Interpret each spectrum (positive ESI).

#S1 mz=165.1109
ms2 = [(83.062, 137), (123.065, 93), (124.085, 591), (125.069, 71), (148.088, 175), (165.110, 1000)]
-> Ion formula probably C6H14N4Na+. Confidence 0.84. RT = 10.2 min.
Peaks: 124.085 C4H11N3Na+; 165.110 C6H14N4Na+ (precursor)

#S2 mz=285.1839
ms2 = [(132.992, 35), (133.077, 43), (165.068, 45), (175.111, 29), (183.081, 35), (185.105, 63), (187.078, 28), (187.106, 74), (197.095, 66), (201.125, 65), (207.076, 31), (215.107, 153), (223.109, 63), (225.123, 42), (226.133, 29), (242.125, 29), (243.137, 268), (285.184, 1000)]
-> Ion formula probably C19H25O2+. Confidence 0.88. RT = 8.8 min.
Peaks: 175.111 C12H15O+; 183.081 C13H11O+; 197.095 C14H13O+; 215.107 C14H15O2+; 226.133 C16H18O+•; 243.137 C16H19O2+; 285.184 C19H25O2+ (precursor)

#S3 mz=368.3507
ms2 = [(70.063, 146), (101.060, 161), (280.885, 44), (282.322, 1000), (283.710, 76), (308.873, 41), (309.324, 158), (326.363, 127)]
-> The ion is C23H46NO2+. A better scan would help confirm this. RT = 8.9 min

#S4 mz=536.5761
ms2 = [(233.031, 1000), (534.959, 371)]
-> Ion formula probably C36H74NO+. A better scan would help confirm this. RT = 10.2 min

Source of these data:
Organism: Rosmarinus officinalis
Mass spectrometer: Maxis II qTOF
Sample: material: stem; setting: plant zone 1; method: Maxis II qTOF
Project: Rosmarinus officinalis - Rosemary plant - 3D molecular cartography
Keywords: Rosmary, 3d molecular cartography
